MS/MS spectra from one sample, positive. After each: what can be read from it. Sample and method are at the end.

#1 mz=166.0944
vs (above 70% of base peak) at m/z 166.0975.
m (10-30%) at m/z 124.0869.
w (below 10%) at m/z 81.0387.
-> C8H12N3O+; most likely C8H11N3O as [M+H]+. No structure assigned. (p = 0.73). RT 8.9 min.
Peak formulas, by exact mass: 124.0869 C6H10N3+ loss of C2H2O | 166.0975 C8H12N3O+ (precursor)

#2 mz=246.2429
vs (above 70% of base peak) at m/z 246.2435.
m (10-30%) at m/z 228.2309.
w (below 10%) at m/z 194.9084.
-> C14H32NO2+; most likely C14H31NO2 as [M+H]+. No structure assigned. A better scan would help confirm this. (p = 0.75). RT 4.1 min.
Peak formulas, by exact mass: 228.2309 C14H30NO+ loss of H2O | 246.2435 C14H32NO2+ (precursor)

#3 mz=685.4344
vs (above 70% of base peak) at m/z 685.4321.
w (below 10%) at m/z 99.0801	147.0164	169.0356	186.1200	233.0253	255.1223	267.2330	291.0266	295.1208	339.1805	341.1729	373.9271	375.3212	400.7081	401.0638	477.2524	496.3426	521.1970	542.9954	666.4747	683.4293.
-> Ion formula C42H63NaO4P+; adduct and structure open. This ion alone may not settle the call. RT 9.8 min.

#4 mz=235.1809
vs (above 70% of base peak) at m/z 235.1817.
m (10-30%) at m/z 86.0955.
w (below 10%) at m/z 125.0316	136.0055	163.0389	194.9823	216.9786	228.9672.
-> Ion formula probably C14H23N2O+. RT 4.8 min.

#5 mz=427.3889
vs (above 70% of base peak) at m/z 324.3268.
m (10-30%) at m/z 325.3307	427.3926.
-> Ion formula probably C25H51N2O3+. A better scan would help confirm this. (p = 0.89). RT 6.4 min.
Peak formulas, by exact mass: 324.3268 C21H42NO+ | 427.3926 C25H51N2O3+ (precursor)
Possible structures for C25H50N2O3 [M+H]+ (probability): carboxymethyl-dimethyl-[3-(octadecanoylamino)propyl]azanium, CCCCCCCCCCCCCCCCCC(=O)NCCC[N+](C)(C)CC(=O)[O-] (0.35) | CC(C)CCCCCCCCCCCCCCC(=O)NCCC[N+](C)(C)CC(=O)[O-] (0.06) | other (0.59)

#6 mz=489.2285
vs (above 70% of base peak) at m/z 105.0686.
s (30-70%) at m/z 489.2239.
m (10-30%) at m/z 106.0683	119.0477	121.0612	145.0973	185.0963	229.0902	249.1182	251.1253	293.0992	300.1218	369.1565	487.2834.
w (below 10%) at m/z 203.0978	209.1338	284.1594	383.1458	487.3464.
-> Ion formula probably C30H33O6+. This ion alone may not settle the call. RT 6.9 min.

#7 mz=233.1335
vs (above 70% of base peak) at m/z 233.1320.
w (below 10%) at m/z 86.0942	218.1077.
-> Ion formula C18H17+; adduct and structure open. A better scan would help confirm this. RT 4.2 min.

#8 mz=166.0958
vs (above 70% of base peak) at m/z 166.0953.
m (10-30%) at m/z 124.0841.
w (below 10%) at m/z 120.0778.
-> Ion formula probably C6H13N3NaO+. A better scan would help confirm this. (p = 0.70). RT 8.2 min.
Peak formulas, by exact mass: 124.0841 C4H11N3Na+ loss of C2H2O | 166.0953 C6H13N3NaO+ (precursor)

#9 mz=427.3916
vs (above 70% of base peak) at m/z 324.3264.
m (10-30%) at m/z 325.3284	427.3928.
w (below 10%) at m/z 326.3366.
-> [M+H]+ of C25H50N2O3; a weak lead is carboxymethyl-dimethyl-[3-(octadecanoylamino)propyl]azanium, CCCCCCCCCCCCCCCCCC(=O)NCCC[N+](C)(C)CC(=O)[O-] or something close to it. A better scan would help confirm this. (p = 0.55). RT 6.4 min.
Peak formulas, by exact mass: 324.3264 C21H42NO+ | 427.3928 C25H51N2O3+ (precursor)
Possible structures for C25H50N2O3 [M+H]+ (probability): carboxymethyl-dimethyl-[3-(octadecanoylamino)propyl]azanium, CCCCCCCCCCCCCCCCCC(=O)NCCC[N+](C)(C)CC(=O)[O-] (0.55) | CC(C)CCCCCCCCCCCCCCC(=O)NCCC[N+](C)(C)CC(=O)[O-] (0.04) | other (0.41)

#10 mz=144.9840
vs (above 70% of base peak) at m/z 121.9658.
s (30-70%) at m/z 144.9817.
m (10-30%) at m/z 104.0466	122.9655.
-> Ion formula probably C5H2N2NaS+. A better scan would help confirm this. Much of the strong signal is not assigned to this ion. RT 9.3 min.

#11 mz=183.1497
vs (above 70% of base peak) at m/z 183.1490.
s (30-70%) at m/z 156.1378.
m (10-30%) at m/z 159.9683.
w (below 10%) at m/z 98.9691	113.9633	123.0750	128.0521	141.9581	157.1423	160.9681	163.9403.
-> C10H19N2O+; most likely C10H18N2O as [M+H]+. No structure assigned. A better scan would help confirm this. (p = 0.91). RT 3.4 min.
Peak formulas, by exact mass: 156.1378 C9H18NO+ loss of HCN | 183.1490 C10H19N2O+ (precursor)

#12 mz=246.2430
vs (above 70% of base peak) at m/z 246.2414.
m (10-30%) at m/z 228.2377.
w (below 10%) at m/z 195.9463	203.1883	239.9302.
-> Ion formula C14H32NO2+; adduct and structure open. A better scan would help confirm this. RT 4.1 min.

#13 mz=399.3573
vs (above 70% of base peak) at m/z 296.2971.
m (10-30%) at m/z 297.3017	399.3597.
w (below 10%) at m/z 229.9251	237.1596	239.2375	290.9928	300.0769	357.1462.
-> Ion formula C23H47N2O3+; adduct and structure open. A better scan would help confirm this. RT 5.8 min.

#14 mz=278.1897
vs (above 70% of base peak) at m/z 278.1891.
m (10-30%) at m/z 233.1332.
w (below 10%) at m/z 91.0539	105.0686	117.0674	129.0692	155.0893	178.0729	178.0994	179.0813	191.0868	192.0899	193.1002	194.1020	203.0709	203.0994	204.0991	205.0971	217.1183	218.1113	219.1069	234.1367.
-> Ion formula C20H24N+; adduct and structure open. A better scan would help confirm this. (p = 0.98). RT 4.2 min.
Peak formulas, by exact mass: 91.0539 C7H7+ | 105.0686 C8H9+ | 129.0692 C10H9+ | 191.0868 C15H11+ loss of C5H13N | 193.1002 C15H13+ loss of C5H11N | 233.1332 C18H17+ loss of C2H7N | 278.1891 C20H24N+ (precursor)

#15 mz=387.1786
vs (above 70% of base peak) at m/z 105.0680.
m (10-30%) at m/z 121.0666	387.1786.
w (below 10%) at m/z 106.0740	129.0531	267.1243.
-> Ion formula C22H27O6+; adduct and structure open. A better scan would help confirm this. Much of the strong signal is not assigned to this ion. RT 4.9 min.

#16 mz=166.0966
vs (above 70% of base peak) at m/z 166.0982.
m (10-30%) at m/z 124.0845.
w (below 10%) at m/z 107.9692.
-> Ion formula probably C8H12N3O+. A better scan would help confirm this. RT 9.4 min.

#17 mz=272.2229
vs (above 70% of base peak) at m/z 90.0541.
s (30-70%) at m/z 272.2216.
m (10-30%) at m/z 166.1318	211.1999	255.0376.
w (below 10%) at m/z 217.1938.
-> C15H30NO3+; most likely C15H29NO3 as [M+H]+. No structure assigned. Likely class: Carboxylic acids and derivatives. (p = 0.78). RT 5.8 min.
Peak formulas, by exact mass: 90.0541 C3H8NO2+ | 272.2216 C15H30NO3+ (precursor)
Possible structures for C15H29NO3 [M+H]+ (probability): N-Dodecanoyl-N-methylglycine, CCCCCCCCCCCC(=O)N(C)CC(=O)O (0.30) | 2-(dodecanoylamino)propanoic acid, CCCCCCCCCCCC(=O)NC(C)C(=O)O (0.04) | other (0.66)

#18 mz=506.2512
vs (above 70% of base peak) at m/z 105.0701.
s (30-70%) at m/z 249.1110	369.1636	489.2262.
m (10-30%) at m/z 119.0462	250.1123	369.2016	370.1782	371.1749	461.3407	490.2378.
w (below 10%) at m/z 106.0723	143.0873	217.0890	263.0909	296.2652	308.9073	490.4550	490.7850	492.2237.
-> C30H36NO6+; most likely C30H32O6 as [M+NH4]+. No structure assigned. (p = 0.89). RT 6.9 min.
Peak formulas, by exact mass: 105.0701 C8H9+ | 249.1110 C14H17O4+ | 263.0909 C14H15O5+ | 370.1782 C25H24NO2+ | 371.1749 C21H25NO5+• | 489.2262 C30H33O6+ loss of NH3 | 490.2378 C30H34O6+•
Possible structures for C30H32O6 [M+NH4]+ (probability): Cc1ccc(C2OCC(C3OC(c4ccc(C)cc4)OC4COC(c5ccc(C)cc5)OC43)O2)cc1 (0.22) | other (0.78)

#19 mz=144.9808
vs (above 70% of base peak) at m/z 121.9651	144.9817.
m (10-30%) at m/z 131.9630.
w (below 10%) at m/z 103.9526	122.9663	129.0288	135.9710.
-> Reads as inorganic or metal-containing ion. (p = 0.80). RT 9.6 min.

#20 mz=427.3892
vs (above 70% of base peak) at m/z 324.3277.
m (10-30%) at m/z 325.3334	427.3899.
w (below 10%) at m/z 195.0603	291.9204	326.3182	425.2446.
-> [M+H]+ of C25H50N2O3; a weak lead is carboxymethyl-dimethyl-[3-(octadecanoylamino)propyl]azanium, CCCCCCCCCCCCCCCCCC(=O)NCCC[N+](C)(C)CC(=O)[O-] or something close to it. (p = 0.59). RT 6.4 min.
Peak formulas, by exact mass: 324.3277 C21H42NO+ | 427.3899 C25H51N2O3+ (precursor)
Possible structures for C25H50N2O3 [M+H]+ (probability): carboxymethyl-dimethyl-[3-(octadecanoylamino)propyl]azanium, CCCCCCCCCCCCCCCCCC(=O)NCCC[N+](C)(C)CC(=O)[O-] (0.59) | CC(C)CCCCCCCCCCCCCCC(=O)NCCC[N+](C)(C)CC(=O)[O-] (0.04) | other (0.37)

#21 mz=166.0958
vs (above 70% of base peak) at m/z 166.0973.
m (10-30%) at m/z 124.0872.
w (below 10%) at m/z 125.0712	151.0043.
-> C8H12N3O+; most likely C8H11N3O as [M+H]+. No structure assigned. (p = 0.87). RT 8.5 min.
Peak formulas, by exact mass: 124.0872 C6H10N3+ loss of C2H2O | 125.0712 C6H9N2O+ loss of C2H3N | 166.0973 C8H12N3O+ (precursor)

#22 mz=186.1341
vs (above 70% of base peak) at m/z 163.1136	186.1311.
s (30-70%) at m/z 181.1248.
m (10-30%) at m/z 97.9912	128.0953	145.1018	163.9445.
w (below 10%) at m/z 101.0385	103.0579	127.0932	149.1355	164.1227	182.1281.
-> Unknown. RT 3.9 min.

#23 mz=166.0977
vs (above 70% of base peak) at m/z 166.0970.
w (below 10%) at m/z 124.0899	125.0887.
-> Ion formula probably C8H12N3O+. A better scan would help confirm this. RT 9.5 min.

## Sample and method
Acquired on: maXis
Sample metadata: run type: blank
Dataset: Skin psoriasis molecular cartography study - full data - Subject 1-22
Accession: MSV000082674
